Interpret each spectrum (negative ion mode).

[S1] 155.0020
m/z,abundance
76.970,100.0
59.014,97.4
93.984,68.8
Tentative composition C3H7O5S-. Elutes at 18.6 min. Collision energy 77.
Assigned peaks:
  m/z 59.014 C2H3O2- loss of CH4O3S
  m/z 76.970 CHO2S- loss of C2H6O3

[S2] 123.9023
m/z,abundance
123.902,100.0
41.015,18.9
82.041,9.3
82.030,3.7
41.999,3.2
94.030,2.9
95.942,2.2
Unknown. Elutes at 18.5 min. Collision energy 77.

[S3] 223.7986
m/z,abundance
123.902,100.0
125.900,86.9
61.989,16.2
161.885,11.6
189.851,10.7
Reads as inorganic or metal-containing ion. Elutes at 18.5 min. Collision energy 77.

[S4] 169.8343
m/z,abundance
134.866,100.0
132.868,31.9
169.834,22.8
Reads as inorganic or metal-containing ion. A better scan would help confirm this. Elutes at 18.6 min. Collision energy 77.

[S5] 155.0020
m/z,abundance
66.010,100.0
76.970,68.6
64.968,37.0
Tentative composition C3H7O5S-. Elutes at 18.5 min. Collision energy 77.

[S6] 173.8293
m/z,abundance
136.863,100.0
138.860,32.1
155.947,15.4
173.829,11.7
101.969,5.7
Reads as inorganic or metal-containing ion. Elutes at 18.5 min. Collision energy 77.

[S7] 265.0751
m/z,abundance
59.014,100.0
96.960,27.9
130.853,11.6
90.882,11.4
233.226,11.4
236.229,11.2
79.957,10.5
Likely formula C10H18O6S ([M-H]-, ion C10H17O6S-). A better scan would help confirm this. Elutes at 18.5 min. Collision energy 77.
Assigned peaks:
  m/z 59.014 C2H3O2-
  m/z 96.960 HO4S- loss of C10H16O2

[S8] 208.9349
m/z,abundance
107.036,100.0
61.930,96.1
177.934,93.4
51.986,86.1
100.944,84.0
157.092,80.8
Reads as inorganic or metal-containing ion. Elutes at 18.5 min. Collision energy 77.

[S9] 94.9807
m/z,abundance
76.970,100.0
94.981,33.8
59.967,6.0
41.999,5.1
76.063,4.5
Ion formula CH3O3S-; adduct and structure open. A better scan would help confirm this. Elutes at 18.5 min. Collision energy 77.
Assigned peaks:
  m/z 76.970 CHO2S- loss of H2O
  m/z 94.981 precursor
Candidates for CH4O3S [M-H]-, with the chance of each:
  Methanesulfonic acid, CS(=O)(=O)O, p=23%
  C=S(=O)(O)O, p=3%
  other, p=74%

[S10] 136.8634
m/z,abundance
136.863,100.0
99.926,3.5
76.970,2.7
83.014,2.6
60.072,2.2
Reads as inorganic or metal-containing ion. Elutes at 18.5 min. Collision energy 77.

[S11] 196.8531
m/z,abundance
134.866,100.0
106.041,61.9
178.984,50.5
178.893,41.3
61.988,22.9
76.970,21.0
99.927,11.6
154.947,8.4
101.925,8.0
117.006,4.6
Reads as inorganic or metal-containing ion. The spectrum may be mixed. Elutes at 18.5 min. Collision energy 77.

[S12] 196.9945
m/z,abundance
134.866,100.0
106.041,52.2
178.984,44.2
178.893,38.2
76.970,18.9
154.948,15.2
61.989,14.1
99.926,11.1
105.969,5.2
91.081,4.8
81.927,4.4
Reads as inorganic or metal-containing ion. The spectrum may be mixed. Elutes at 18.5 min. Collision energy 77.

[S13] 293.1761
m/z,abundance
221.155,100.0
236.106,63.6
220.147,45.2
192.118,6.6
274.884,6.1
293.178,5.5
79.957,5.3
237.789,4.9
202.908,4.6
Candidate ion formulas, none certain: C17H25O4- (68% of fragment height). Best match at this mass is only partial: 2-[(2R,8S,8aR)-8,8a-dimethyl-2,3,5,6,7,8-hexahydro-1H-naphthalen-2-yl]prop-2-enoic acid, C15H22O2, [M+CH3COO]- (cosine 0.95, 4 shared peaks). Elutes at 18.5 min. Collision energy 77.

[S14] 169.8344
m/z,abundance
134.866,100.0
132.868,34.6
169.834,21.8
Reads as inorganic or metal-containing ion. A better scan would help confirm this. Elutes at 18.5 min. Collision energy 77.

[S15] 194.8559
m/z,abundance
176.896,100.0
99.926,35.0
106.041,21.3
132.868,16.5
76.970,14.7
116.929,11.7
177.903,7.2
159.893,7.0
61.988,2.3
Reads as inorganic or metal-containing ion. The spectrum may be mixed. Elutes at 18.5 min. Collision energy 77.

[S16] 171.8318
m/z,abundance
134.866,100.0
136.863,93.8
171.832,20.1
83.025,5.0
Reads as inorganic or metal-containing ion. A better scan would help confirm this. Elutes at 18.5 min. Collision energy 77.

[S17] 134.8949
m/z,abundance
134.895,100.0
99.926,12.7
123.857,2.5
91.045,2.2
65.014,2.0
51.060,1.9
Reads as inorganic or metal-containing ion. A better scan would help confirm this. The spectrum may be mixed. Elutes at 18.5 min. Collision energy 77.

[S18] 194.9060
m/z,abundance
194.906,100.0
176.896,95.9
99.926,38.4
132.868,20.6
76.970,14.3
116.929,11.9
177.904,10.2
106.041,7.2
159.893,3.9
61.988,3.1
Reads as inorganic or metal-containing ion. Elutes at 18.5 min. Collision energy 77.

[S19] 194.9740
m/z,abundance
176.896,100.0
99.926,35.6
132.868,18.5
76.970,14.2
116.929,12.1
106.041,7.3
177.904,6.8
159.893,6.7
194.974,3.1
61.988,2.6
Reads as inorganic or metal-containing ion. The spectrum may be mixed. Elutes at 18.5 min. Collision energy 77.

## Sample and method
Instrument: Thermo Orbitrap Exploris 240
Preparation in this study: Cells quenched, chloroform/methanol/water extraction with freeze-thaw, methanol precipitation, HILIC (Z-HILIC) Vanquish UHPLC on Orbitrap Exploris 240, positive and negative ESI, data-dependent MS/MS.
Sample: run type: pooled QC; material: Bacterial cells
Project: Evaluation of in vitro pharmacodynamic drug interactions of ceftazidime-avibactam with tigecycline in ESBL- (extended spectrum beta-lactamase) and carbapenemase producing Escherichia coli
